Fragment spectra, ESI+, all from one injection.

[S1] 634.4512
strong (>30%): 133.086 [C6H13O3+] 247.206 [C17H27O+] 291.232 [C19H31O2+]
medium (5-30%): 121.065 [C8H9O+] 131.070 [C6H11O3+] 147.081 [C10H11O+] 149.096 [C10H13O+] 165.091 [C10H13O2+] 177.112 [C8H17O4+] 191.107 [C12H15O2+] 209.117 [C12H17O3+] 273.221 [C19H29O+] 335.258 [C21H35O3+]
weak (<5%): 163.112 [C11H15O+] 167.107 193.122 211.133 221.139 289.253
Identity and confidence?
Tentatively Nonoxynol-9, CCCCCCCCCc1ccc(OCCOCCOCCOCCOCCOCCOCCOCCOCCO)cc1 (C33H60O10, [M+NH4]+). Likely class: Phenol ethers. RT 382 s.
Candidates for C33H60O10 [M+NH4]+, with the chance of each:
  Nonoxynol-9, CCCCCCCCCc1ccc(OCCOCCOCCOCCOCCOCCOCCOCCOCCO)cc1 52%
  CCC(C)CCC(CC)c1ccc(OCCOCCOCCOCCOCCOCCOCCOCCOCCO)cc1 7%
  CCC(C)CC(C)(CC)c1ccc(OCCOCCOCCOCCOCCOCCOCCOCCOCCO)cc1 6%
  CCCCCCC(C)(C)c1ccc(OCCOCCOCCOCCOCCOCCOCCOCCOCCO)cc1 5%
  something else 30%

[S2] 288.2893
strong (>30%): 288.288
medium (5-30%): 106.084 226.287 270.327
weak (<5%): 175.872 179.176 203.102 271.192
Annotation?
Ion formula probably C17H38NO2+. RT 385 s.

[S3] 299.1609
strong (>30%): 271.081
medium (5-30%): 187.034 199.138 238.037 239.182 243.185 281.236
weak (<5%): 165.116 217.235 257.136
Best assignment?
Ion formula C17H24NaO3+; adduct and structure open. This ion alone may not settle the call. Much of the strong signal is not assigned to this ion. RT 313 s.

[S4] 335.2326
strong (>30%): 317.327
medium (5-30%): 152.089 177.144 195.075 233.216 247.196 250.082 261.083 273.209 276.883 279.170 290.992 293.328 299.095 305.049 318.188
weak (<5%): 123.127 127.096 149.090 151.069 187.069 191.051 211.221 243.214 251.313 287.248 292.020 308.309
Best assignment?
Ion formula probably C19H31N2O3+. This scan alone may not settle the call. Much of the strong signal is not assigned to this ion. RT 310 s.

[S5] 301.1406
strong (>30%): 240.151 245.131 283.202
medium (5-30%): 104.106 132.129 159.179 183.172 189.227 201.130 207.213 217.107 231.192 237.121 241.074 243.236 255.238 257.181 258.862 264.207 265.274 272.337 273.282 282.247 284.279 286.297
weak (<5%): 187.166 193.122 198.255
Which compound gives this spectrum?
Ion formula probably C16H22NaO4+. This scan alone may not settle the call. RT 361 s.

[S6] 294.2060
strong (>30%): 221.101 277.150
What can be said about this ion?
Ion formula probably C17H28NO3+. Much of the strong signal is not assigned to this ion. RT 318 s.

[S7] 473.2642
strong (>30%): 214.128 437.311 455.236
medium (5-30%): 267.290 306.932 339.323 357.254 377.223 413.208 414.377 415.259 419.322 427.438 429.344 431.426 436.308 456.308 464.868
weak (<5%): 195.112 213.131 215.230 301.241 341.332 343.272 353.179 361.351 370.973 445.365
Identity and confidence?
Ion formula probably C26H37N2O6+. This scan alone may not settle the call. Much of the strong signal is not assigned to this ion. RT 326 s.

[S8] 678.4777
strong (>30%): 133.086 [C6H13O3+] 247.206 [C17H27O+] 291.232 [C19H31O2+]
medium (5-30%): 121.065 [C8H9O+] 131.070 [C6H11O3+] 147.080 [C10H11O+] 149.096 [C10H13O+] 165.091 [C10H13O2+] 177.112 [C8H17O4+] 191.107 [C12H15O2+] 209.117 [C12H17O3+] 273.221 [C19H29O+] 335.258 [C21H35O3+]
weak (<5%): 135.080 163.112 [C11H15O+] 175.096 [C8H15O4+] 193.122 [C12H17O2+] 289.252 [C20H33O+]
Annotation?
Tentatively CCCCCCCCCc1ccc(OCCOCCOCCOCCOCCOCCOCCOCCOCCOCCO)cc1 or a related isomer (C35H64O11, [M+NH4]+). Likely class: Phenol ethers. RT 385 s.
Candidates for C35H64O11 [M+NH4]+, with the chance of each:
  CCCCCCCCCc1ccc(OCCOCCOCCOCCOCCOCCOCCOCCOCCOCCO)cc1 34%
  CC(C)CC(C)CC(C)c1ccc(OCCOCCOCCOCCOCCOCCOCCOCCOCCOCCO)cc1 6%
  CCC(C)CCC(CC)c1ccc(OCCOCCOCCOCCOCCOCCOCCOCCOCCOCCO)cc1 6%
  CCCCCCC(C)(C)c1ccc(OCCOCCOCCOCCOCCOCCOCCOCCOCCOCCO)cc1 4%
  CC(C)CCCCCCc1ccc(OCCOCCOCCOCCOCCOCCOCCOCCOCCOCCO)cc1 3%
  something else 47%

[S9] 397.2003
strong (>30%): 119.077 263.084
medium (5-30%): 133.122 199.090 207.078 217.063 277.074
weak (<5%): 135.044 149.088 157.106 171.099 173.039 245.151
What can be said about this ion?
Ion formula C24H29O5+; adduct and structure open. This scan alone may not settle the call. Much of the strong signal is not assigned to this ion. RT 344 s.

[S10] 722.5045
strong (>30%): 133.086 [C6H13O3+] 177.112 [C8H17O4+] 247.206 [C17H27O+] 291.232 [C19H31O2+]
medium (5-30%): 121.065 [C8H9O+] 131.070 [C6H11O3+] 147.081 [C10H11O+] 165.091 [C10H13O2+] 175.097 [C8H15O4+] 191.107 [C12H15O2+] 209.117 [C12H17O3+] 221.139 [C10H21O5+] 273.221 [C19H29O+] 335.258 [C21H35O3+] 705.480 [C37H69O12+ (NH3 lost)] 722.505 [precursor]
weak (<5%): 149.096 [C10H13O+] 167.107 193.122 [C12H17O2+] 211.133 [C12H19O3+] 235.133 255.159 289.253 [C20H33O+] 317.247 [C21H33O2+]
What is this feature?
Tentatively CCCCCCCCCc1ccc(OCCOCCOCCOCCOCCOCCOCCOCCOCCOCCOCCO)cc1 or a related isomer (C37H68O12, [M+NH4]+). RT 374 s.
Candidates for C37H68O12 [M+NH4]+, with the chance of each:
  CCCCCCCCCc1ccc(OCCOCCOCCOCCOCCOCCOCCOCCOCCOCCOCCO)cc1 39%
  CCCCCCC(C)(C)c1ccc(OCCOCCOCCOCCOCCOCCOCCOCCOCCOCCOCCO)cc1 5%
  CCC(C)CCC(CC)c1ccc(OCCOCCOCCOCCOCCOCCOCCOCCOCCOCCOCCO)cc1 5%
  CCCCCC(C)(CC)c1ccc(OCCOCCOCCOCCOCCOCCOCCOCCOCCOCCOCCO)cc1 4%
  something else 47%

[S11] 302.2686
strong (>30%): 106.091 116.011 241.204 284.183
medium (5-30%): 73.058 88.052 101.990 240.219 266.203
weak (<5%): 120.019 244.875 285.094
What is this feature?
Ion formula C17H36NO3+; adduct and structure open. This scan alone may not settle the call. Much of the strong signal is not assigned to this ion. RT 373 s.

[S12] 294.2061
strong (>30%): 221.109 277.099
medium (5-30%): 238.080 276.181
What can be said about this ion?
Ion formula probably C17H28NO3+. This scan alone may not settle the call. Much of the strong signal is not assigned to this ion. RT 287 s.

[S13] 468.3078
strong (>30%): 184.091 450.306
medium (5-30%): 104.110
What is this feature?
Ion formula C22H47NO7P+; adduct and structure open. This scan alone may not settle the call. Much of the strong signal is not assigned to this ion. RT 363 s.

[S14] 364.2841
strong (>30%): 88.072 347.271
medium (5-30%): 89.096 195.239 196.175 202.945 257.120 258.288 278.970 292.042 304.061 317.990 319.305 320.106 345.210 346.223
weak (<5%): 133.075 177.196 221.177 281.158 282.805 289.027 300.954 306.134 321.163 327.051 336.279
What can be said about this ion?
Ion formula probably C22H38NO3+. This scan alone may not settle the call. Much of the strong signal is not assigned to this ion. RT 311 s.

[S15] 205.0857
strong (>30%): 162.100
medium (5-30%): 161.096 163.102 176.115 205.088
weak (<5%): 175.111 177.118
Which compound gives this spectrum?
Ion formula probably C12H13O3+. This scan alone may not settle the call. RT 311 s.

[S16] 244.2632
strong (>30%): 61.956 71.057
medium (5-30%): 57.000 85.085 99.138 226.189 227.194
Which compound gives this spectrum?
Ion formula probably C15H34NO+. Much of the strong signal is not assigned to this ion. RT 342 s.

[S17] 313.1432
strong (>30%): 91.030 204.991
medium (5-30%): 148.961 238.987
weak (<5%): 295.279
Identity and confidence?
Ion formula C19H21O4+; adduct and structure open. This scan alone may not settle the call. Much of the strong signal is not assigned to this ion. RT 336 s.

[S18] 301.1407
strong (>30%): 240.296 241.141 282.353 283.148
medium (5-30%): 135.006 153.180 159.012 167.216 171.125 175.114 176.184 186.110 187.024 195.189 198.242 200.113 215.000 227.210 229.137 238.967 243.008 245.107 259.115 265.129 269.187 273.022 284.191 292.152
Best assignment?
Ion formula probably C16H22NaO4+. This scan alone may not settle the call. RT 323 s.

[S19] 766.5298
strong (>30%): 133.086 [C6H13O3+] 247.206 [C17H27O+] 291.232 [C19H31O2+]
medium (5-30%): 121.065 [C8H9O+] 131.070 [C6H11O3+] 147.081 [C10H11O+] 149.096 [C10H13O+] 165.091 [C10H13O2+] 175.097 [C8H15O4+] 177.112 [C8H17O4+] 191.107 [C12H15O2+] 209.117 [C12H17O3+] 221.139 [C10H21O5+] 273.221 [C19H29O+] 335.258 [C21H35O3+]
weak (<5%): 163.112 167.107 193.122 [C12H17O2+] 211.133 [C12H19O3+] 235.133 289.253 [C20H33O+] 317.248 [C21H33O2+] 766.532 [precursor]
Annotation?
Tentatively CCCCCCCCCc1ccc(OCCOCCOCCOCCOCCOCCOCCOCCOCCOCCOCCOCCO)cc1 or a related isomer (C39H72O13, [M+NH4]+). Likely class: Phenol ethers. RT 371 s.
Candidates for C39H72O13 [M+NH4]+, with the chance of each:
  CCCCCCCCCc1ccc(OCCOCCOCCOCCOCCOCCOCCOCCOCCOCCOCCOCCO)cc1 36%
  CCC(C)CCC(CC)c1ccc(OCCOCCOCCOCCOCCOCCOCCOCCOCCOCCOCCOCCO)cc1 4%
  CCCCCCC(C)(C)c1ccc(OCCOCCOCCOCCOCCOCCOCCOCCOCCOCCOCCOCCO)cc1 3%
  something else 57%

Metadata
Organism: Homo sapiens
Sample metadata: extract: modified Folch chloroform/methanol; material: plasma; method: LC-MS positive mode, Orbitrap Velos, CSH column
Data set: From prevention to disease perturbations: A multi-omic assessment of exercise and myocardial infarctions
